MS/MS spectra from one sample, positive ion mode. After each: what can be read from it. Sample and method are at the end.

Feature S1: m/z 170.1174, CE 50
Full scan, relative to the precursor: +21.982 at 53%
peak 70.0652 I=100 C4H8N+
peak 127.9973 I=51
peak 170.1169 I=96 C9H16NO2+ (precursor)
Interpretation: The ion is C9H16NO2+. This scan alone may not settle the call. It comes off at 18.4 min.

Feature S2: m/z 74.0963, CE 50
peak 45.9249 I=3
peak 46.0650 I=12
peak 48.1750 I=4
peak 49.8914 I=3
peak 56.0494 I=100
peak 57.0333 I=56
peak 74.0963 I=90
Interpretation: Best ion formula, uncertain: C4H12N+. The spectrum may be mixed. It comes off at 18.4 min.

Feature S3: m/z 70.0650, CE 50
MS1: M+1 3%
peak 41.0385 I=1 C3H5+ (loss of CH3N)
peak 43.0541 I=1 C3H7+ (loss of HCN)
peak 68.0492 I=1
peak 70.0650 I=100 C4H8N+ (precursor)
Interpretation: The ion is C4H8N+. It comes off at 18.4 min.

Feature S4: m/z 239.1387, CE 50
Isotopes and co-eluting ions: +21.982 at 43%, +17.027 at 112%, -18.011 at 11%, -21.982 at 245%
peak 56.2374 I=28
peak 61.3794 I=24
peak 70.0651 I=44 C4H8N+
peak 95.1499 I=27
peak 98.0600 I=100 C5H8NO+
peak 228.4133 I=64
Interpretation: The ion is C12H19N2O3+. It comes off at 18.3 min.

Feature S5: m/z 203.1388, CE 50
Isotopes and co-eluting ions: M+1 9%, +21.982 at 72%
peak 57.3296 I=21
peak 77.8334 I=22
peak 82.7167 I=21
peak 84.0804 I=29 C5H10N+
peak 86.0963 I=100 C5H12N+
peak 105.4237 I=23
peak 112.1726 I=20
peak 132.1024 I=34 C6H14NO2+ (loss of C3H5NO)
peak 180.7263 I=22
Interpretation: Likely formula C9H18N2O3 ([M+H]+, ion C9H19N2O3+). Class: Carboxylic acids and derivatives. It comes off at 18.4 min.
Structure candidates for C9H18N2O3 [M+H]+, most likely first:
  Ala-Leu, CC(C)CC(NC(=O)C(C)N)C(=O)O 0.39
  Ala-Ile, CCC(C)C(NC(=O)C(C)N)C(=O)O 0.10
  none of these 0.51

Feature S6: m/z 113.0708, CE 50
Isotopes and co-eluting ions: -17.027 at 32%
peak 44.0495 I=100 C2H6N+ (loss of C3H3NO)
peak 68.0495 I=44 C4H6N+ (loss of CH3NO)
peak 96.9964 I=27
peak 113.0709 I=66 C5H9N2O+ (precursor)
Interpretation: Likely formula C5H8N2O ([M+H]+, ion C5H9N2O+). It comes off at 18.4 min.

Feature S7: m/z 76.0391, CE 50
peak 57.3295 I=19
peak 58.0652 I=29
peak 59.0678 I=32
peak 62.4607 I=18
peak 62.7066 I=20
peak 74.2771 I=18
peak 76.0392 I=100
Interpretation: Best ion formula, uncertain: C2H6NO2+. Some main peaks are unassigned, so the spectrum may be mixed. It comes off at 18.4 min.

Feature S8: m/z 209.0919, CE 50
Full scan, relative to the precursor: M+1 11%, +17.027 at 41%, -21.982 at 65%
peak 62.7430 I=10
peak 70.0649 I=100 C4H8N+
peak 70.7592 I=11
peak 72.6005 I=11
peak 78.4334 I=12
peak 79.2832 I=13
peak 84.0444 I=57 C4H6NO+
peak 135.2896 I=12
peak 181.0967 I=27 C9H13N2O2+ (loss of CO)
Interpretation: The ion is C10H13N2O3+. Class: Carboxylic acids and derivatives. It comes off at 18.4 min.
Structure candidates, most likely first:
  1,7-diazatricyclo[7.3.0.03,7]dodecane-2,6,8-trione, O=C1C2CCC(=O)N2C(=O)C2CCCN12 as [M+H]+ 0.21
  Cyclo(Pro-Glu), O=C(O)CCC1NC(=O)C2CCCN2C1=O as [M+H-H2O]+ 0.10
  PyroGlu-Pro, O=C1CCC(C(=O)N2CCCC2C(=O)O)N1 as [M+H-H2O]+ 0.06
  none of these 0.63

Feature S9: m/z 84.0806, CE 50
peak 41.1185 I=3
peak 56.0494 I=22 C3H6N+ (loss of C2H4)
peak 64.4457 I=3
peak 84.0806 I=100 C5H10N+ (precursor)
Interpretation: Likely formula C5H9N ([M+H]+, ion C5H10N+). This scan alone may not settle the call. It comes off at 18.4 min.
Structure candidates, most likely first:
  Pentanenitrile, CCCCC#N as [M+H]+ 0.17
  Prolinol, OCC1CCCN1 as [M+H-H2O]+ 0.03
  none of these 0.80

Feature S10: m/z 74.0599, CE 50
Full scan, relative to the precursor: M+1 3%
peak 45.5479 I=3
peak 46.0651 I=10 C2H8N+ (loss of CO)
peak 56.0494 I=77 C3H6N+ (loss of H2O)
peak 57.0334 I=36 C3H5O+ (loss of NH3)
peak 57.0699 I=5
peak 59.8645 I=3
peak 61.2940 I=3
peak 74.0599 I=100 C3H8NO+ (precursor)
Interpretation: Likely formula C3H7NO ([M+H]+, ion C3H8NO+). It comes off at 18.4 min.
Structure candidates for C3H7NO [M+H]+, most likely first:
  Aminoacetone, CC(=O)CN 0.39
  Propanamide, CCC(N)=O 0.09
  2-aminoprop-2-en-1-ol, C=C(N)CO 0.03
  none of these 0.49

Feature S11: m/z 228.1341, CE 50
peak 55.0543 I=20 C4H7+
peak 70.0651 I=39 C4H8N+
peak 72.0808 I=63 C4H10N+
peak 82.0652 I=29 C5H8N+
peak 84.0808 I=75 C5H10N+
peak 99.0551 I=24 C4H7N2O+
peak 99.0916 I=25 C5H11N2+
peak 112.0757 I=27 C6H10NO+
peak 127.0865 I=68 C6H11N2O+
peak 183.1494 I=31
peak 211.1442 I=100
Interpretation: The ion is C10H18N3O3+. This ion alone may not settle the call. The spectrum may be mixed. It comes off at 18.4 min.

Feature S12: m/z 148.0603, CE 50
peak 56.0495 I=21 C3H6N+ (loss of C2H4O4)
peak 57.0333 I=15 C3H5O+ (loss of C2H5NO3)
peak 60.0295 I=12
peak 84.0443 I=100 C4H6NO+ (loss of CH2O2 + H2O)
peak 84.0805 I=17
peak 85.0842 I=53
peak 101.0416 I=12
peak 130.0508 I=13
peak 131.0896 I=17
Interpretation: Likely glutamic acid, NC(CCC(=O)O)C(=O)O (C5H9NO4, [M+H]+). Class: Carboxylic acids and derivatives. The spectrum may be mixed. It comes off at 18.4 min.
Structure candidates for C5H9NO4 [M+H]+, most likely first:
  glutamic acid, NC(CCC(=O)O)C(=O)O 0.88
  none of these 0.12

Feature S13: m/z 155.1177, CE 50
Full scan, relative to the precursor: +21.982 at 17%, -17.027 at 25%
peak 82.0653 I=26 C5H8N+ (loss of C3H7NO)
peak 84.0807 I=60 C5H10N+ (loss of C3H5NO)
peak 86.0962 I=100 C5H12N+ (loss of C3H3NO)
peak 144.8218 I=28
peak 155.1185 I=48 C8H15N2O+ (precursor)
Interpretation: Likely formula C8H14N2O ([M+H]+, ion C8H15N2O+). It comes off at 18.3 min.

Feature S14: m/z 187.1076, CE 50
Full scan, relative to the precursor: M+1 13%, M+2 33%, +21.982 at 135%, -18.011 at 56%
peak 52.9740 I=16
peak 53.0110 I=17
peak 70.0649 I=100 C4H8N+
peak 101.1038 I=19
Interpretation: Likely formula C8H14N2O3 ([M+H]+, ion C8H15N2O3+). Class: Carboxylic acids and derivatives. It comes off at 18.4 min.
Structure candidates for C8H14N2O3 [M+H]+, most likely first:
  Alanyl-proline, CC(N)C(=O)N1CCCC1C(=O)O 0.35
  Methyl prolylglycinate, COC(=O)CNC(=O)C1CCCN1 0.04
  none of these 0.61

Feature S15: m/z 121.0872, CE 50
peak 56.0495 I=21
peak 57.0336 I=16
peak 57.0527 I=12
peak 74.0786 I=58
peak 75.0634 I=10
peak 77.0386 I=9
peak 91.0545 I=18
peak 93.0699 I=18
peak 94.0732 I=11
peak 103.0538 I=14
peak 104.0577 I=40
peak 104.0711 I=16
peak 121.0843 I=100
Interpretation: Small ions: 93.0699 C7H9+, 91.0545 C7H7+, 77.0386 C6H5+, 56.0495 C3H6N+. The spectrum may be mixed. It comes off at 18.4 min.

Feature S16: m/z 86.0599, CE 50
peak 41.0385 I=31 C3H5+ (loss of CH3NO)
peak 42.0338 I=6 C2H4N+ (loss of C2H4O)
peak 43.0541 I=26 C3H7+ (loss of HNCO)
peak 44.0494 I=100 C2H6N+ (loss of C2H2O)
peak 57.0572 I=6
peak 58.0649 I=4 C3H8N+ (loss of CO)
peak 68.0266 I=1
peak 69.0333 I=6 C4H5O+ (loss of NH3)
peak 69.0698 I=35
peak 86.0598 I=12 C4H8NO+ (precursor)
Interpretation: Likely formula C4H7NO ([M+H]+, ion C4H8NO+). The spectrum may be mixed. It comes off at 18.3 min.
Structure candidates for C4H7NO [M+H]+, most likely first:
  pyrrolidin-3-one, O=C1CCNC1 0.10
  2-methylazetidin-3-one, CC1NCC1=O 0.03
  none of these 0.87

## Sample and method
Sample origin: Escherichia coli
Mass spectrometer: Thermo Orbitrap Exploris 240
Dose: 4x MIC
Material: culture supernatant
Time: 0 h
Strain: clinical isolate
Project: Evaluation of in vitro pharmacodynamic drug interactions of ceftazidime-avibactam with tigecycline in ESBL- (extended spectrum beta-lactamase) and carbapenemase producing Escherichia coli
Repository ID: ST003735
